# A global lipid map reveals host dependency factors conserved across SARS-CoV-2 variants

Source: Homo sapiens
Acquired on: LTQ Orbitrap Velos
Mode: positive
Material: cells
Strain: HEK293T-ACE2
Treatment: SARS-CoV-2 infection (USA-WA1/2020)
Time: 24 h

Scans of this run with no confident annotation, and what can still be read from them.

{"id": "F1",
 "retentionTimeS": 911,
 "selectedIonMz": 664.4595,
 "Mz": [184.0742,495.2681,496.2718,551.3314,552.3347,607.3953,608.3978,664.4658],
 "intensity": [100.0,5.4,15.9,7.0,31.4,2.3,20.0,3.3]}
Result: Neutral losses: C4H8 to 608.3978. Tentative formulas, best first: C41H62NO6+ (score 0.58, explains 79%). Under C41H62NO6+: peaks explained: 608.3978 C37H54NO6+, 552.3347 C33H46NO6+, 496.2718 C29H38NO6+. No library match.

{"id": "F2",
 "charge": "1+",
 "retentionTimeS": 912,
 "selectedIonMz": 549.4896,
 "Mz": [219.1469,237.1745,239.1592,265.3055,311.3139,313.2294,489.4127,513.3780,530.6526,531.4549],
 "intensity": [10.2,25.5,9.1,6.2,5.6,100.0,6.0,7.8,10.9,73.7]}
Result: Tentative composition C35H65O4+. This scan alone may not settle the call. Much of the strong signal is not assigned to this ion.

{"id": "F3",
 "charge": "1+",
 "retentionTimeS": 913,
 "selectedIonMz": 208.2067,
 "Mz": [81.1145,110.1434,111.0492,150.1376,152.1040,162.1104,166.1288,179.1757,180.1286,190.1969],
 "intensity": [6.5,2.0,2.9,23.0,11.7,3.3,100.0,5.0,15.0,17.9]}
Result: Tentative composition C14H26N+. Much of the strong signal is not assigned to this ion.

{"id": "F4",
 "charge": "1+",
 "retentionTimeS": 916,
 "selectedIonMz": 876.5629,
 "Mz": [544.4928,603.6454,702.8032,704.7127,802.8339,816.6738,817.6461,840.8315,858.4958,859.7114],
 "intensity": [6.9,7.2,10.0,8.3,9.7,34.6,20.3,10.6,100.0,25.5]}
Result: Tentative composition C45H83NO13P+. Much of the strong signal is not assigned to this ion.

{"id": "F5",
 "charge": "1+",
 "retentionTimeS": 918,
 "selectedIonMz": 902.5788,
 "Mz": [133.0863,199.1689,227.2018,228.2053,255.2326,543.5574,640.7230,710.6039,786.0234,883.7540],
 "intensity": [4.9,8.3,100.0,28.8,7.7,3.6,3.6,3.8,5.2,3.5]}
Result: A weak lead: PI 38:5, C47H81O13P, [M+NH4]+. This scan alone may not settle the call. (p = 0.69).
Annotated peaks: 255.2326: C16H31O2+ | 227.2018: C14H27O2+

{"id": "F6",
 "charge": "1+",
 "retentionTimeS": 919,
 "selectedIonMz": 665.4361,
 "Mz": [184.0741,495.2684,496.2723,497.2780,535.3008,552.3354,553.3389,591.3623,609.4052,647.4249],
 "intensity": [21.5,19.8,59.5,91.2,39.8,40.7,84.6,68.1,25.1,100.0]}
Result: Neutral losses: H2O to 647.4249. Tentative formulas, best first: C34H62N2NaO9+ (score 0.11, explains 73%). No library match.

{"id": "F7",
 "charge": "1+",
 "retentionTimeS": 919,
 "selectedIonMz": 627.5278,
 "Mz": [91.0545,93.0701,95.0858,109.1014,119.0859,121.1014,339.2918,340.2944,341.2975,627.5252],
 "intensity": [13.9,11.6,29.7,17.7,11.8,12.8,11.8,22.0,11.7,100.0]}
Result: By mass alone: 121.1014 C9H13+, 119.0859 C9H11+, 109.1014 C8H13+, 95.0858 C7H11+, 93.0701 C7H9+, 91.0545 C7H7+. No formula scored well. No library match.

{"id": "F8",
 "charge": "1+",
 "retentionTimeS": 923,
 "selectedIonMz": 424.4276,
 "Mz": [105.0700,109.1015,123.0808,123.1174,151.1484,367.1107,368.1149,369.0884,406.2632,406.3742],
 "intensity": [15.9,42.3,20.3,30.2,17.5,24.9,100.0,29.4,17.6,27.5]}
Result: By mass alone: 151.1484 C11H19+, 123.1174 C9H15+, 123.0808 C8H11O+, 109.1015 C8H13+, 105.0700 C8H9+. No formula scored well. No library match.

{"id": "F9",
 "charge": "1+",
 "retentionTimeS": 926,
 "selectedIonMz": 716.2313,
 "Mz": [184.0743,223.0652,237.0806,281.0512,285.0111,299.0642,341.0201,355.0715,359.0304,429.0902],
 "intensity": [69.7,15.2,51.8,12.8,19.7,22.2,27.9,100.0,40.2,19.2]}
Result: No formula scored well. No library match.

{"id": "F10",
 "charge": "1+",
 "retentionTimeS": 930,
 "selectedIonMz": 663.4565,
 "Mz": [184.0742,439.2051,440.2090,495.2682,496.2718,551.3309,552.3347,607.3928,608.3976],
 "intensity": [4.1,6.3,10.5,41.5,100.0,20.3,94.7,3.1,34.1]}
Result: [M+H]+ of C42H63O4P, probably Tris(2,4-di-tert-butylphenyl)phosphate, CC(C)(C)c1ccc(OP(=O)(Oc2ccc(C(C)(C)C)cc2C(C)(C)C)Oc2ccc(C(C)(C)C)cc2C(C)(C)C)c(C(C)(C)C)c1.

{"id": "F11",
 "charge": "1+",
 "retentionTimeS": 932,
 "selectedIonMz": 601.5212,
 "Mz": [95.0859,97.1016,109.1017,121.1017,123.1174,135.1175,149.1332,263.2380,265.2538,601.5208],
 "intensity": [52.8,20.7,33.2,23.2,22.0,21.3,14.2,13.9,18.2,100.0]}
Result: Likely formula C39H70O5 ([M+H-H2O]+, ion C39H69O4+). (p = 0.84).
Annotated peaks: 601.5208: C39H69O4+ precursor | 265.2538: C18H33O+ | 263.2380: C18H31O+ | 149.1332: C11H17+ | 135.1175: C10H15+ | 123.1174: C9H15+ | 121.1017: C9H13+ | 109.1017: C8H13+ | 97.1016: C7H13+ | 95.0859: C7H11+

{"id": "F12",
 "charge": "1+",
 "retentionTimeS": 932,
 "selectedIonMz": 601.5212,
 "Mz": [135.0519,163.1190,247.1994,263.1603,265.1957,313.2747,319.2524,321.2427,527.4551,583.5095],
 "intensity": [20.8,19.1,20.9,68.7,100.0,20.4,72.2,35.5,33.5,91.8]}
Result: Tentative composition C39H69O4+.

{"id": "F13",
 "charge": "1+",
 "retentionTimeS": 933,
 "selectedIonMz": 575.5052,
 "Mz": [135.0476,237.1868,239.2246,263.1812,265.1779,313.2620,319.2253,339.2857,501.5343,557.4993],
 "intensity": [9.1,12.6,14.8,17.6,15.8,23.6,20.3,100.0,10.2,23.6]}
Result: Tentative composition C37H67O4+. Much of the strong signal is not assigned to this ion.

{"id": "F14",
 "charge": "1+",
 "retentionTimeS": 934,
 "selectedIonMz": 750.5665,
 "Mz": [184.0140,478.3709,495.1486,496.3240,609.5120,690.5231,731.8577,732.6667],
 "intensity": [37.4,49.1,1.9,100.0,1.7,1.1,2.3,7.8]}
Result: Tentative composition C40H81NO9P+. This scan alone may not settle the call. Much of the strong signal is not assigned to this ion.

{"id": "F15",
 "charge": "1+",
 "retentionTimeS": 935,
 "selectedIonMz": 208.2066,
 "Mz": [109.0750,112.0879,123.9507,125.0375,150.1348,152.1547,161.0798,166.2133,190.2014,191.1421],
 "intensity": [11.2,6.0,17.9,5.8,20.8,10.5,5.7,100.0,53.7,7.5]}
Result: Tentative composition C14H26N+. Much of the strong signal is not assigned to this ion.

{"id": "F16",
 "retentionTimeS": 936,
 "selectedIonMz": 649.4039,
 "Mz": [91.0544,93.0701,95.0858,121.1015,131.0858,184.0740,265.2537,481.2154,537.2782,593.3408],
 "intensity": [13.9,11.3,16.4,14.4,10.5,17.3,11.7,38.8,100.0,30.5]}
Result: Neutral losses: C4H8 to 593.3408. By mass alone: 131.0858 C10H11+, 121.1015 C9H13+, 95.0858 C7H11+, 93.0701 C7H9+, 91.0544 C7H7+. Tentative formulas, best first: C40H58O5P+ (score 0.24, explains 100%). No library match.

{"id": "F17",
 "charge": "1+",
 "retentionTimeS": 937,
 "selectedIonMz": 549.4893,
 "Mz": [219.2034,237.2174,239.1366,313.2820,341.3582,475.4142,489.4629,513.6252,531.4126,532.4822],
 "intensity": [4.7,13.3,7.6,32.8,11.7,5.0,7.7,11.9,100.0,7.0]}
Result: The ion is C35H65O4+. This scan alone may not settle the call. Much of the strong signal is not assigned to this ion.

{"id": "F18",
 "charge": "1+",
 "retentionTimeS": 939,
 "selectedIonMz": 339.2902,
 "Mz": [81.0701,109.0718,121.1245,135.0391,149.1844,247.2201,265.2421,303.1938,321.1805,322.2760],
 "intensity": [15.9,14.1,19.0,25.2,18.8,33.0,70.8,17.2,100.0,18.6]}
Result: The ion is C21H39O3+. This scan alone may not settle the call. Much of the strong signal is not assigned to this ion.

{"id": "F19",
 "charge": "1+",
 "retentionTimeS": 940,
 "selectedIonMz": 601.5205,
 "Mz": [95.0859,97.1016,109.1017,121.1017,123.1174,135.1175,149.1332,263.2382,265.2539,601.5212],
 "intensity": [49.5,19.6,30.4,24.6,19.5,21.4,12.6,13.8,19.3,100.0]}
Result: Likely formula C39H70O5 ([M+H-H2O]+, ion C39H69O4+). (p = 0.84).
Annotated peaks: 601.5212: C39H69O4+ precursor | 265.2539: C18H33O+ | 263.2382: C18H31O+ | 149.1332: C11H17+ | 135.1175: C10H15+ | 123.1174: C9H15+ | 121.1017: C9H13+ | 109.1017: C8H13+ | 97.1016: C7H13+ | 95.0859: C7H11+

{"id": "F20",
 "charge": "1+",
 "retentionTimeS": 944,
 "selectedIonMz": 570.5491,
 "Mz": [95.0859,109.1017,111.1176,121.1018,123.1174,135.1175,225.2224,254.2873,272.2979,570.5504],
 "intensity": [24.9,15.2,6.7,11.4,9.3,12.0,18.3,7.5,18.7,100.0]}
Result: By mass alone: 135.1175 C10H15+, 123.1174 C9H15+, 121.1018 C9H13+, 111.1176 C8H15+, 109.1017 C8H13+, 95.0859 C7H11+. No formula scored well. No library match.

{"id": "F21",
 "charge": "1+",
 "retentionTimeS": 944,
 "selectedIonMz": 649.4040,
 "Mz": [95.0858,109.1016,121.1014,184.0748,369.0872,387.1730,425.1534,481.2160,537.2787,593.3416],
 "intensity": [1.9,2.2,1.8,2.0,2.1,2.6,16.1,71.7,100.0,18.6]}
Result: Neutral losses: C4H8 to 593.3416. Tentative formulas, best first: C30H57N4O11+ (score 0.11, explains 89%). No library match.

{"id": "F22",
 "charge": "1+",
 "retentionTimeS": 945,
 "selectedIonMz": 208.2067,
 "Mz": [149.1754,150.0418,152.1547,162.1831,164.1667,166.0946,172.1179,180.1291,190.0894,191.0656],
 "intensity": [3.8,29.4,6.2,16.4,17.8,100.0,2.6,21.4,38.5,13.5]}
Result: Tentative composition C14H26N+. Much of the strong signal is not assigned to this ion.

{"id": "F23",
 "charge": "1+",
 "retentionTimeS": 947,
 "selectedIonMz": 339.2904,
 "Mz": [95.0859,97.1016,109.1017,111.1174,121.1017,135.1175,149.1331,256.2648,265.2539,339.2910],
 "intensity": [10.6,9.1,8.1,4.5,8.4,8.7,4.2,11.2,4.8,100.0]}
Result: The ion is C21H39O3+. (p = 1.00).
Annotated peaks: 339.2910: C21H39O3+ precursor | 265.2539: C18H33O+ (C3H6O2 lost) | 149.1331: C11H17+ (C10H22O3 lost) | 135.1175: C10H15+ | 121.1017: C9H13+ | 111.1174: C8H15+ | 109.1017: C8H13+ | 97.1016: C7H13+ | 95.0859: C7H11+

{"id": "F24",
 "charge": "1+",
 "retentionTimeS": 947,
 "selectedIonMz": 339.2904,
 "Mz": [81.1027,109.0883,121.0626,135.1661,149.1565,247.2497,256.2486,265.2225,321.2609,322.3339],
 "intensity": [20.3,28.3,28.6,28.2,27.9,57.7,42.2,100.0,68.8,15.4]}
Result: The ion is C21H39O3+. This scan alone may not settle the call. Much of the strong signal is not assigned to this ion.

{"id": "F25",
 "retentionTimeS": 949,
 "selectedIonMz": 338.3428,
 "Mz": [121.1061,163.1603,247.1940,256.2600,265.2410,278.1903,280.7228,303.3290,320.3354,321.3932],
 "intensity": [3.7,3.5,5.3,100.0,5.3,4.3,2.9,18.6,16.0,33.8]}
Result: The ion is C22H44NO+. This scan alone may not settle the call. Much of the strong signal is not assigned to this ion.

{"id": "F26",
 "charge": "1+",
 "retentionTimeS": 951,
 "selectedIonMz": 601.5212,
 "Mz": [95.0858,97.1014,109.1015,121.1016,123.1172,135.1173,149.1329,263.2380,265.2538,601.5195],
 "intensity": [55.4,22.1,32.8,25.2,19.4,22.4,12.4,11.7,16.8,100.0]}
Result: Likely formula C39H70O5 ([M+H-H2O]+, ion C39H69O4+). (p = 0.84).
Annotated peaks: 601.5195: C39H69O4+ precursor | 265.2538: C18H33O+ | 263.2380: C18H31O+ | 149.1329: C11H17+ | 135.1173: C10H15+ | 123.1172: C9H15+ | 121.1016: C9H13+ | 109.1015: C8H13+ | 97.1014: C7H13+ | 95.0858: C7H11+

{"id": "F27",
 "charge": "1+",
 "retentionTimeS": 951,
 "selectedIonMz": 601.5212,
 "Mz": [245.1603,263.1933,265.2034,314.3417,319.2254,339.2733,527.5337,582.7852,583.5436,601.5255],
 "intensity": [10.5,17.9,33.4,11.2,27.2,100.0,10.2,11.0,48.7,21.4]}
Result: Tentative composition C39H69O4+. This scan alone may not settle the call. Much of the strong signal is not assigned to this ion.

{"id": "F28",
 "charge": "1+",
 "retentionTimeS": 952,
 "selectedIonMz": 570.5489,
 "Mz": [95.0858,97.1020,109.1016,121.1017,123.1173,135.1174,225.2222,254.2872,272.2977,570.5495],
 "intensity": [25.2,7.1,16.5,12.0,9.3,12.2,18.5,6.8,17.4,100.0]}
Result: By mass alone: 135.1174 C10H15+, 123.1173 C9H15+, 121.1017 C9H13+, 109.1016 C8H13+, 97.1020 C7H13+, 95.0858 C7H11+. No formula scored well. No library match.

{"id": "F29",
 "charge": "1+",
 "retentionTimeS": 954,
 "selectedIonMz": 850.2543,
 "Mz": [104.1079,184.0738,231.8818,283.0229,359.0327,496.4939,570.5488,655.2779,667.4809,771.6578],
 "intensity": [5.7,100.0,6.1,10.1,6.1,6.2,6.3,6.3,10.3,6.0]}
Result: Reads as siloxane background ion. This scan alone may not settle the call. (p = 0.93)

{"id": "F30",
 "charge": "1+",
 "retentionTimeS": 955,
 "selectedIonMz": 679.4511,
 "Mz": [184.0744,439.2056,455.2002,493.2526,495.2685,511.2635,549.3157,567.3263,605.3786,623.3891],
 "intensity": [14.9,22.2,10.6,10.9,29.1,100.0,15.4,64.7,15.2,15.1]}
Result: Tentative composition C42H64O5P+. (p = 0.53).
Chance of each structure for C42H63O5P [M+H]+: CC(C)(C)c1ccc(OP(=O)(Oc2ccc(C(C)(C)C)cc2C(C)(C)C)Oc2ccc(C(C)(C)CO)cc2C(C)(C)C)c(C(C)(C)C)c1 (in silico), p=14% | not listed, p=86%
Annotated peaks: 623.3891: C38H56O5P+ (C4H8 lost) | 605.3786: C38H54O4P+ (C4H10O lost) | 567.3263: C34H48O5P+ (C8H16 lost) | 549.3157: C34H46O4P+ (C8H18O lost) | 511.2635: C30H40O5P+ (C12H24 lost) | 495.2685: C30H40O4P+ (C12H24O lost) | 493.2526: C30H38O4P+ (C12H26O lost) | 455.2002: C26H32O5P+ | 439.2056: C26H32O4P+

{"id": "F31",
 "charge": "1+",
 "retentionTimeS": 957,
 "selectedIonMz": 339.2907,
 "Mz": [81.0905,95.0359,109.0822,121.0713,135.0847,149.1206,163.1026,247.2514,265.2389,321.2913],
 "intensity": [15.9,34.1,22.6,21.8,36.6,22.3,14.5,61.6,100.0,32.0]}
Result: Tentative composition C21H39O3+. This scan alone may not settle the call. Much of the strong signal is not assigned to this ion.

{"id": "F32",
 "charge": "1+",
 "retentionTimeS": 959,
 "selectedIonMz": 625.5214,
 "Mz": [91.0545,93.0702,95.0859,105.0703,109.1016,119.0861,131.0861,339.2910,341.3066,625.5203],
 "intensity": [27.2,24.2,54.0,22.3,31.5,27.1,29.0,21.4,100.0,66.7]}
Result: Tentative composition C41H69O4+.
Annotated peaks: 625.5203: C41H69O4+ precursor | 341.3066: C21H41O3+ | 339.2910: C21H39O3+ | 131.0861: C10H11+ | 119.0861: C9H11+ | 109.1016: C8H13+ | 105.0703: C8H9+ | 95.0859: C7H11+ | 93.0702: C7H9+ | 91.0545: C7H7+

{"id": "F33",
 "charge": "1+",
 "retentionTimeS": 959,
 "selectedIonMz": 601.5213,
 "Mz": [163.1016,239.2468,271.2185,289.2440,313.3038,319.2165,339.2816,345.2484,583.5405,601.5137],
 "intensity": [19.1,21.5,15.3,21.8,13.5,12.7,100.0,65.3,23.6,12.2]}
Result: Tentative composition C39H69O4+. This scan alone may not settle the call. Much of the strong signal is not assigned to this ion.

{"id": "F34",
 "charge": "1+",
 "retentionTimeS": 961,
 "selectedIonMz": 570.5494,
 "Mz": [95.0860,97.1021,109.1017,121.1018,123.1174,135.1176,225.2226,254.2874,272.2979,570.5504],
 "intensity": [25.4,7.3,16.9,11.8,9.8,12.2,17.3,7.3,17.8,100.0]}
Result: By mass alone: 135.1176 C10H15+, 123.1174 C9H15+, 121.1018 C9H13+, 109.1017 C8H13+, 97.1021 C7H13+, 95.0860 C7H11+. No formula scored well. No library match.
